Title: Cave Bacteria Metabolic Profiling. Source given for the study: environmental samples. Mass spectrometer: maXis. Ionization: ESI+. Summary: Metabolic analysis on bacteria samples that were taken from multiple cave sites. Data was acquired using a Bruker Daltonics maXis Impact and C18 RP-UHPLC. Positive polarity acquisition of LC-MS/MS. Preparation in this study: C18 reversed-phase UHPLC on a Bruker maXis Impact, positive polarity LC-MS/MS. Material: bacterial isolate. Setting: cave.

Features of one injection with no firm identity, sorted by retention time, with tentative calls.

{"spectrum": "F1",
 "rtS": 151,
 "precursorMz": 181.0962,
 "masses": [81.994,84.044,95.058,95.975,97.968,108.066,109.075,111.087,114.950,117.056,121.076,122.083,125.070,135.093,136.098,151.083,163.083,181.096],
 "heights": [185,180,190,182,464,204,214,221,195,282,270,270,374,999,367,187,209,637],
 "annotation": ["C3NO2+ (loss of C6H13N)","C4H6NO+ (loss of C5H7NO)","","","","","C6H9N2+ (loss of C3H4O2)","","","","C7H9N2+ (loss of C2H4O2)","","C6H9N2O+ (loss of C3H4O)","C8H11N2+ (loss of CH2O2)","","","",""]}
ID: Best ion formula, uncertain: C9H13N2O2+.

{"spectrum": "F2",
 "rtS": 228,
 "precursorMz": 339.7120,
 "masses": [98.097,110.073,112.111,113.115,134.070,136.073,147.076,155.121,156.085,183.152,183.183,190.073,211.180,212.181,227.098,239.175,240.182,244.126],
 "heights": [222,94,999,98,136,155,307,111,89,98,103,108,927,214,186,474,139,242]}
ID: By mass alone: 112.111 C7H14N+, 98.097 C6H12N+.

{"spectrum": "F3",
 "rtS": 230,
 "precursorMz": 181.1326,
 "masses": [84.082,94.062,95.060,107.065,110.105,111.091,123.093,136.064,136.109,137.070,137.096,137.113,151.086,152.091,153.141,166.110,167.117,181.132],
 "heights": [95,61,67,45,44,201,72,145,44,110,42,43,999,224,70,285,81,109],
 "annotation": ["C5H10N+ (loss of C5H7NO)","","C5H7N2+ (loss of C5H10O)","","","C6H11N2+ (loss of C4H6O)","C7H11N2+ (loss of C3H6O)","","","C7H9N2O+ (loss of C3H8)","C9H13O+ (loss of CH4N2)","","C8H11N2O+ (loss of C2H6)","","","","C9H15N2O+ (loss of CH2)","precursor"]}
ID: C10H17N2O+; most likely C10H16N2O as [M+H]+. No structure assigned.
